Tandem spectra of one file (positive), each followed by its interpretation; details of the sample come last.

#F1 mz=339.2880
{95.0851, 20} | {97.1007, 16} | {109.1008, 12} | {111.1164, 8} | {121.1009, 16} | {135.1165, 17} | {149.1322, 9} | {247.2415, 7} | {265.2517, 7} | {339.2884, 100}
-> Ion C21H39O3+, likely [M+H-H2O]+ of C21H40O4; structure open. Estimated probability 0.84. Retention time: 1410 s.
Peak assignments: 95.0851 C7H11+; 97.1007 C7H13+; 109.1008 C8H13+; 111.1164 C8H15+; 121.1009 C9H13+; 135.1165 C10H15+; 149.1322 C11H17+; 247.2415 C18H31+ loss of C3H8O3; 265.2517 C18H33O+ loss of C3H6O2; 339.2884 C21H39O3+ precursor

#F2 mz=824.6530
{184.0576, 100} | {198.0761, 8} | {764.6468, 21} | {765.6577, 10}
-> Tentative composition C48H91NO7P+. This scan alone may not settle the call. Retention time: 1380 s.

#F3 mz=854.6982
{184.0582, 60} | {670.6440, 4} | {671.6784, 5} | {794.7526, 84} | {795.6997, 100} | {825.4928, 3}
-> Tentative composition C50H97NO7P+. This scan alone may not settle the call. Retention time: 1451 s.

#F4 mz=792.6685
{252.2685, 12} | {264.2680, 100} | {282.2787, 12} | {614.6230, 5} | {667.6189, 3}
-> Probably HexCer 42:2;O2, C48H91NO8, as [M+H-H2O]+. Estimated probability 0.82. Retention time: 1413 s.
Peak assignments: 252.2685 C17H34N+; 264.2680 C18H34N+; 282.2787 C18H36NO+; 614.6230 C42H80NO+

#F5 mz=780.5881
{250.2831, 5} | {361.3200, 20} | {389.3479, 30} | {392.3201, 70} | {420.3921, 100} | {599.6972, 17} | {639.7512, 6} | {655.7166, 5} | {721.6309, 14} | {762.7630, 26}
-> Tentative composition C45H83NO7P+. Retention time: 1379 s.

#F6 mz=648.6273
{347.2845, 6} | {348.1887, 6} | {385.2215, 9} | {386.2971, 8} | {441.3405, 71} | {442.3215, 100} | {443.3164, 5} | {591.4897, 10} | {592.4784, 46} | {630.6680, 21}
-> Ion formula C42H82NO3+; adduct and structure open. This scan alone may not settle the call. Retention time: 1481 s.

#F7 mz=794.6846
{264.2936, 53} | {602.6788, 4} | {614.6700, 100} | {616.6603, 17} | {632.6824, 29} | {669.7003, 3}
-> A weak lead: HexCer 42:1;O2, C48H93NO8, [M+H-H2O]+. Estimated probability 0.55. Retention time: 1469 s.

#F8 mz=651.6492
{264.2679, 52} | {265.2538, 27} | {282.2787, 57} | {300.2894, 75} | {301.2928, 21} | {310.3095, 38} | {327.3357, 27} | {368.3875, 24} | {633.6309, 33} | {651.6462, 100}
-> Reads as inorganic or metal-containing ion. This scan alone may not settle the call. Estimated probability 0.78. Retention time: 1442 s.

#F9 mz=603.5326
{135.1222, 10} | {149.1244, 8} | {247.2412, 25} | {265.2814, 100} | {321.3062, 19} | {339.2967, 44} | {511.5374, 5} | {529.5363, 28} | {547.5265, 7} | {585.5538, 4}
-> Tentative composition C39H71O4+. Retention time: 1404 s.

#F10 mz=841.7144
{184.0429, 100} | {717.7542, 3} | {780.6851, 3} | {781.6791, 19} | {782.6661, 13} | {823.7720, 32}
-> Probably SM 44:2;O2, C49H97N2O6P, as [M+H]+. This scan alone may not settle the call. Estimated probability 0.76. Retention time: 1451 s.
Peak assignments: 781.6791 C48H94O5P+ loss of CH4N2O

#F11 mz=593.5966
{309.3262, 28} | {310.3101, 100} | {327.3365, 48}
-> [M+H]+ of C38H76N2O2; probably CCCCCCCCCCCCCCCCCC(=O)NCCNC(=O)CCCCCCCCCCCCCCCCC or a near isomer. Estimated probability 0.75. Retention time: 1437 s.
Candidates for C38H76N2O2 [M+H]+, with the chance of each: CCCCCCCCCCCCCCCCCC(=O)NCCNC(=O)CCCCCCCCCCCCCCCCC 0.75; something else 0.25
Peak assignments: 309.3262 C20H41N2+; 310.3101 C20H40NO+; 327.3365 C20H43N2O+

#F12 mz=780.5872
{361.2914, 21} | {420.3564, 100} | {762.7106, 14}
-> Tentative composition C45H83NO7P+. This scan alone may not settle the call. Retention time: 1388 s.

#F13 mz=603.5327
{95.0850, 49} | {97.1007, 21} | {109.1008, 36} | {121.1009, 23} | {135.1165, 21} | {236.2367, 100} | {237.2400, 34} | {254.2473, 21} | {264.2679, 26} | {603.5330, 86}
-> Ion formula C39H71O4+; adduct and structure open. Estimated probability 0.94. Retention time: 1416 s.
Peak assignments: 95.0850 C7H11+; 97.1007 C7H13+; 109.1008 C8H13+; 121.1009 C9H13+; 135.1165 C10H15+; 603.5330 C39H71O4+ precursor

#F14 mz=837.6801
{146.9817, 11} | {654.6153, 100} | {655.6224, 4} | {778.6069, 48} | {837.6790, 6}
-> Probably SM 42:1;O2, C47H95N2O6P, as [M+Na]+. Estimated probability 0.83. Retention time: 1447 s.
Peak assignments: 146.9817 C2H5NaO4P+; 778.6069 C44H86NNaO6P+ loss of C3H9N; 837.6790 C47H95N2NaO6P+ precursor

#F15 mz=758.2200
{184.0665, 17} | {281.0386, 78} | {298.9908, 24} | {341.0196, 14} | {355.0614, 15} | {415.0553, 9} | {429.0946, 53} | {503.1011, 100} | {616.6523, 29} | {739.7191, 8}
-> Reads as siloxane background ion. This scan alone may not settle the call. Estimated probability 0.93. Retention time: 1370 s.

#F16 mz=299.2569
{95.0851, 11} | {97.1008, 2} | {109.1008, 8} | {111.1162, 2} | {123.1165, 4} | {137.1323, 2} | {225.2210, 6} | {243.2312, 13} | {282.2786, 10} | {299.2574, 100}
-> A weak lead: MG 15:0, C18H36O4, [M+H-H2O]+. Estimated probability 0.64. Retention time: 1370 s.
Peak assignments: 95.0851 C7H11+; 97.1008 C7H13+; 109.1008 C8H13+; 111.1162 C8H15+; 123.1165 C9H15+; 137.1323 C10H17+; 225.2210 C15H29O+ loss of C3H6O2; 243.2312 C15H31O2+ loss of C3H4O; 299.2574 C18H35O3+ precursor

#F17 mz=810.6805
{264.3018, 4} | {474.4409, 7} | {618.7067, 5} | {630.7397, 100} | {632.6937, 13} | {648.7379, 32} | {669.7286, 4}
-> Tentative composition C48H92NO8+. This scan alone may not settle the call. Some main peaks are unassigned, so the spectrum may be mixed. Retention time: 1455 s.

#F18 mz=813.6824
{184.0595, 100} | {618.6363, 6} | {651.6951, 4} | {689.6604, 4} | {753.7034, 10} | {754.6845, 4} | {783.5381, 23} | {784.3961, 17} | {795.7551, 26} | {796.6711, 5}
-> Tentative composition C47H94N2O6P+. This scan alone may not settle the call. Retention time: 1431 s.

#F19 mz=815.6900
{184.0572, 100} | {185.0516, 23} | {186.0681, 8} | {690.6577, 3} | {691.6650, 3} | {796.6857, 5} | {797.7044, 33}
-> Tentative composition C47H94N2O6P+. The selected precursor is its M+2 isotope peak. Retention time: 1384 s.

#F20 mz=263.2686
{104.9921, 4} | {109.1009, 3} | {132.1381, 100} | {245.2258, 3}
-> Tentative composition C14H35N2O2+. Estimated probability 0.74. Retention time: 1477 s.
Peak assignments: 132.1381 C7H18NO+

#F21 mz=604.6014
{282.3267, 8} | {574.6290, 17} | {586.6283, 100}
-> Reads as inorganic or metal-containing ion. Estimated probability 0.80. Retention time: 1471 s.

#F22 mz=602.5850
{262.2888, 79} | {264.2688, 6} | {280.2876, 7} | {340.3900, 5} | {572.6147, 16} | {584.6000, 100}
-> Ion formula C40H76NO2+; adduct and structure open. This scan alone may not settle the call. Some main peaks are unassigned, so the spectrum may be mixed. Retention time: 1424 s.

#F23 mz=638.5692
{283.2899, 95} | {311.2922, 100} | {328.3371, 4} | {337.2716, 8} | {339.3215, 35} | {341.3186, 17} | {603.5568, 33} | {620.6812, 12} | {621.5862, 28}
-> Ion formula C39H76NO5+; adduct and structure open. This scan alone may not settle the call. Retention time: 1413 s.

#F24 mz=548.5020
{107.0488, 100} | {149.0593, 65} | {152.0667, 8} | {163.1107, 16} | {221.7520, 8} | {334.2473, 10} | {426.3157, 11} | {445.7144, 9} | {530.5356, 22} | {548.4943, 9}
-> [M+NH4]+ of C35H62O3; probably Irganox 1076, CCCCCCCCCCCCCCCCCCOC(=O)CCc1cc(C(C)(C)C)c(O)c(C(C)(C)C)c1 or a near isomer. This scan alone may not settle the call. Estimated probability 0.78. Retention time: 1411 s.
Candidates for C35H62O3 [M+NH4]+, with the chance of each: Irganox 1076, CCCCCCCCCCCCCCCCCCOC(=O)CCc1cc(C(C)(C)C)c(O)c(C(C)(C)C)c1 0.78; something else 0.22
Peak assignments: 107.0488 C7H7O+; 149.0593 C9H9O2+; 163.1107 C11H15O+

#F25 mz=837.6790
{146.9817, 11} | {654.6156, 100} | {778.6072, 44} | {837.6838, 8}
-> Probably SM 42:1;O2, C47H95N2O6P, as [M+Na]+. Estimated probability 0.83. Retention time: 1465 s.
Peak assignments: 146.9817 C2H5NaO4P+; 778.6072 C44H86NNaO6P+ loss of C3H9N; 837.6838 C47H95N2NaO6P+ precursor

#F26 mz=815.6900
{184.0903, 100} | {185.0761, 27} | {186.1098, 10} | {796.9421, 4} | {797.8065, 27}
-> Tentative composition C47H94N2O6P+. The selected precursor is its M+2 isotope peak. Retention time: 1393 s.

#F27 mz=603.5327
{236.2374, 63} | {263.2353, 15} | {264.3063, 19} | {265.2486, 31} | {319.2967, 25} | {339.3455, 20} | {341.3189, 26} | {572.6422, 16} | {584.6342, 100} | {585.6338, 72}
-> Tentative composition C39H71O4+. Some main peaks are unassigned, so the spectrum may be mixed. Retention time: 1416 s.

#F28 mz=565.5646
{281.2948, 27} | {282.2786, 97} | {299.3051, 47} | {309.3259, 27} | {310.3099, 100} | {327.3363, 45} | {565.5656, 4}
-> [M+H]+ of C36H72N2O2; probably N-[2-(hexadecanoylamino)ethyl]octadecanamide, CCCCCCCCCCCCCCCCCC(=O)NCCNC(=O)CCCCCCCCCCCCCCC or a near isomer. Estimated probability 0.73. Retention time: 1373 s.
Candidates for C36H72N2O2 [M+H]+, with the chance of each: N-[2-(hexadecanoylamino)ethyl]octadecanamide, CCCCCCCCCCCCCCCCCC(=O)NCCNC(=O)CCCCCCCCCCCCCCC 0.73; something else 0.27
Peak assignments: 281.2948 C18H37N2+; 282.2786 C18H36NO+; 299.3051 C18H39N2O+; 309.3259 C20H41N2+; 310.3099 C20H40NO+; 327.3363 C20H43N2O+; 565.5656 C36H73N2O2+ precursor

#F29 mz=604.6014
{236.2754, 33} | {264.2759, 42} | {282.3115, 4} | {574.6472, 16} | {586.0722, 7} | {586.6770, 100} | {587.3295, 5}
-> Ion formula C40H78NO2+; adduct and structure open. This scan alone may not settle the call. Some main peaks are unassigned, so the spectrum may be mixed. Retention time: 1482 s.

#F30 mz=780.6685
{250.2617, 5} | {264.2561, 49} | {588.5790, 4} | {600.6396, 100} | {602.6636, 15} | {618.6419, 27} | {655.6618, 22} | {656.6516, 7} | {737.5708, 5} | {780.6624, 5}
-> Ion formula C47H90NO7+; adduct and structure open. This scan alone may not settle the call. Retention time: 1446 s.

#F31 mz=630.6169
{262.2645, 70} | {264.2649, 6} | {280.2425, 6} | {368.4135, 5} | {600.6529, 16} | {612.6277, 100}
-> Tentative composition C42H80NO2+. This ion alone may not settle the call. Some main peaks are unassigned, so the spectrum may be mixed. Retention time: 1480 s.

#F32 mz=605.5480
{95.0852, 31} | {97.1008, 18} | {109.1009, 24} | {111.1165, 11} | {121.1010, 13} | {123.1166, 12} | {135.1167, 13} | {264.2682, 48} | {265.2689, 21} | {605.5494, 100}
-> Tentative composition C39H73O4+. This scan alone may not settle the call. Estimated probability 0.87. Retention time: 1462 s.
Peak assignments: 95.0852 C7H11+; 97.1008 C7H13+; 109.1009 C8H13+; 111.1165 C8H15+; 121.1010 C9H13+; 123.1166 C9H15+; 135.1167 C10H15+; 605.5494 C39H73O4+ precursor

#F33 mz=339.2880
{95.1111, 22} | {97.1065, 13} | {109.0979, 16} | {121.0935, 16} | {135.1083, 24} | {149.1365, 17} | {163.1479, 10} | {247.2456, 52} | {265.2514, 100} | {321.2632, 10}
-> Ion C21H39O3+, likely [M+H]+ of C21H38O3; structure open. Retention time: 1401 s.

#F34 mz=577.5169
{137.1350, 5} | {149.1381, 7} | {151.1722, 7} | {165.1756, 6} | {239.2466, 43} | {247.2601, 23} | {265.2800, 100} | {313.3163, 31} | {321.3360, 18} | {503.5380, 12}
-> Ion formula C37H69O4+; adduct and structure open. This scan alone may not settle the call. Retention time: 1399 s.

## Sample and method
Sample origin: Homo sapiens
Acquired on: LTQ Velos ETD
Preparation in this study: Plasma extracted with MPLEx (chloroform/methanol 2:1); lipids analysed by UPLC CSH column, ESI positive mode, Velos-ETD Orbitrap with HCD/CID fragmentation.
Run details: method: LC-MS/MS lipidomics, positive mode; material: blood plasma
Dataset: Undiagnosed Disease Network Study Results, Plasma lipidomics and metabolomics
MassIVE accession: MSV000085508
